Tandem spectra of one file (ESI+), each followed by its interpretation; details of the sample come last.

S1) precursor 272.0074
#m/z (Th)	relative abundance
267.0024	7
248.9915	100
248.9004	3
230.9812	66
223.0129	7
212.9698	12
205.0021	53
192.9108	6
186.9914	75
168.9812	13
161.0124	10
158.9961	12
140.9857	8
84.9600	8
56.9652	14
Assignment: Reads as metal adduct ion. Retention 0.4 min.

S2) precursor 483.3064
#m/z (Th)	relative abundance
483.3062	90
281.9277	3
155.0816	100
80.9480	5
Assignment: Small ions: 155.0816 C7H11N2O2+. Formula candidates: C25H43N2O7+, score 0.10. Retention 2.9 min.

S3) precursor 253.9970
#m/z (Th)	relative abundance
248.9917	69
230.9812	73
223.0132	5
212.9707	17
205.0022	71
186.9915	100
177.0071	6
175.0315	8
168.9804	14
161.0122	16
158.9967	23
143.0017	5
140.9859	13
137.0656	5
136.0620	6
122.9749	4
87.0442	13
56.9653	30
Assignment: Reads as calcium adduct ion (CaC8H8NO6+). Retention 0.4 min.

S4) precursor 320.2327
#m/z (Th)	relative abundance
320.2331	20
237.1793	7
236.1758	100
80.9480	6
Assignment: Formula candidates: C18H30N3O2+, score 0.72. If right, neutral C18H29N3O2, [M+H]+. Retention 3.7 min.

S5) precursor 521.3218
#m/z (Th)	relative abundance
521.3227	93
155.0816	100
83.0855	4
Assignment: Tentative composition C28H45N2O7+. Retention 3.3 min.
Peak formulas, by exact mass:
  521.3227 C28H45N2O7+ precursor
  155.0816 C7H11N2O2+
Structure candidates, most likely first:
  7% C=C1C(=O)C23C(OC)CC4C(C)(C)CCCC4(COC(C)=O)C2C(O)CC1C3OC(=O)C(N)CCCN as [M+H]+
  4% CCCCCC(C=CC1C(CC=CCCCC(=O)OC)C(=O)CC1C(C#N)C(=O)OCC)OC(C)=O as [M+NH4]+
  89% none of these

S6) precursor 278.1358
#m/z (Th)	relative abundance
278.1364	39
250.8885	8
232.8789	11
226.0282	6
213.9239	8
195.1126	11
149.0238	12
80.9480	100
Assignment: Composition C13H21NNaO4+; not identified further. This ion alone may not settle the call. Some main peaks are unassigned, so the spectrum may be mixed. Retention 3.2 min.

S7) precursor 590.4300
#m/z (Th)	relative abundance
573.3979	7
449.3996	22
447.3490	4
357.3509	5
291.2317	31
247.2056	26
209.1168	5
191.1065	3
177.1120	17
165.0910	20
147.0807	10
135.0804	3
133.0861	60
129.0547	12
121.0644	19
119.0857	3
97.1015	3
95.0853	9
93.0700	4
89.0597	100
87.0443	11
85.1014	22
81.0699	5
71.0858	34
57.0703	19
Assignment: Small ions: 133.0861 C6H13O3+, 129.0547 C6H9O3+, 121.0644 C8H9O+, 95.0853 C7H11+, 89.0597 C4H9O2+, 87.0443 C4H7O2+, 85.1014 C6H13+, 71.0858 C5H11+, 57.0703 C4H9+. Commonly read as 133.0861 (polyethylene glycol unit), 89.0597 (polyethylene glycol unit), though other structures fit. Retention 4.8 min.

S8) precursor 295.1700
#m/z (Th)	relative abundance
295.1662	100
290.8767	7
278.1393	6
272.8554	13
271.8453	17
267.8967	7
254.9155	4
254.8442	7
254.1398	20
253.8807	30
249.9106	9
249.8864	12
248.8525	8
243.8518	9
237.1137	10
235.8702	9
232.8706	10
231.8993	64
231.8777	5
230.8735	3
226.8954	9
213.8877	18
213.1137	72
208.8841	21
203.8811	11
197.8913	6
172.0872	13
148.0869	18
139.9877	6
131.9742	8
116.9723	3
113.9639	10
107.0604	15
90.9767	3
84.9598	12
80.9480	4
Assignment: Small ions: 148.0869 C8H10N3+, 107.0604 C6H7N2+. Retention 8.2 min.

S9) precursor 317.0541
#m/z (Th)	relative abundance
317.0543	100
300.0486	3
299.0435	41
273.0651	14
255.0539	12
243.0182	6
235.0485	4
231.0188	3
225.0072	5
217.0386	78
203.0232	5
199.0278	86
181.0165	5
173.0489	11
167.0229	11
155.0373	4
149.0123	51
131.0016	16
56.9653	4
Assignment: Losses from the precursor: H2O to 299.0435, CO2 to 273.0651. Retention 0.5 min.

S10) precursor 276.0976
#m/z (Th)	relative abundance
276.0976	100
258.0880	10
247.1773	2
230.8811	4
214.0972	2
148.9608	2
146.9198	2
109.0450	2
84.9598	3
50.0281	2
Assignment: Tentative composition C13H14N3O4+. Retention 1.5 min.

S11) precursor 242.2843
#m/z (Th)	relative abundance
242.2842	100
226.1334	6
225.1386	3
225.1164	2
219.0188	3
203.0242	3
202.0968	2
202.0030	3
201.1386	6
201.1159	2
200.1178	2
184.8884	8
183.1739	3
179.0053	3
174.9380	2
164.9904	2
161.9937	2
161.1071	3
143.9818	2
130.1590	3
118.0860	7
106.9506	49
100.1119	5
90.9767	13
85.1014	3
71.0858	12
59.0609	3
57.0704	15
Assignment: Composition C16H36N+; not identified further. Retention 8.2 min.

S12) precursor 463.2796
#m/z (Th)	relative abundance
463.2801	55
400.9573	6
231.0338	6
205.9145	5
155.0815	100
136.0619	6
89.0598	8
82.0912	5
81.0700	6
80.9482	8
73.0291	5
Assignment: Composition C25H39N2O6+; not identified further. This scan alone may not settle the call. Retention 2.9 min.
Peak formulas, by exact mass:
  463.2801 C25H39N2O6+ precursor
  155.0815 C7H11N2O2+
  81.0700 C6H9+
  73.0291 C3H5O2+

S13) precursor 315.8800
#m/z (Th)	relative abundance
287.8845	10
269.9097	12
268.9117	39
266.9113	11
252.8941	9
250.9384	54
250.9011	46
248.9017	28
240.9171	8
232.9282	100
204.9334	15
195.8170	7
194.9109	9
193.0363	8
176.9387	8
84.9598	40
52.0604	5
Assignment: Reads as inorganic or metal-containing ion. Retention 8.4 min.

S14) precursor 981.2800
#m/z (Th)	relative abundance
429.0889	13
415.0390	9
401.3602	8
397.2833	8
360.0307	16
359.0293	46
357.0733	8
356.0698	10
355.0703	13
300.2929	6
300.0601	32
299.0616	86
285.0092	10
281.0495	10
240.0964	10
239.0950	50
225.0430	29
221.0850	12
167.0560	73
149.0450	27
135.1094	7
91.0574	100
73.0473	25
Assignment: Reads as siloxane background ion. Retention 7.5 min.

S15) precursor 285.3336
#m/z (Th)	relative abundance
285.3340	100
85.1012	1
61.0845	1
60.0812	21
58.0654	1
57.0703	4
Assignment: Small ions: 85.1012 C6H13+, 60.0812 C3H10N+, 58.0654 C3H8N+, 57.0703 C4H9+. Retention 4.3 min.

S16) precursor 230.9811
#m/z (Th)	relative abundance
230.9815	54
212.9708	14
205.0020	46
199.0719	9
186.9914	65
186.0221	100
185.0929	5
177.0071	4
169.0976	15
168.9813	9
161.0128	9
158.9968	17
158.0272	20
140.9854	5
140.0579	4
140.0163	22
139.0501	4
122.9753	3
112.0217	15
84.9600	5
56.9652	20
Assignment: Losses from the precursor: H2O to 212.9708, CO2 to 186.9914. Retention 0.4 min.

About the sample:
Source given for the study: environmental samples
Mass spectrometer: Q Exactive
Preparation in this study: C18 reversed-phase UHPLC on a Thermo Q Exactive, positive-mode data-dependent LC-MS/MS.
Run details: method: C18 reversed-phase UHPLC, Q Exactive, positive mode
Data set: EMP 500 Metabolomics
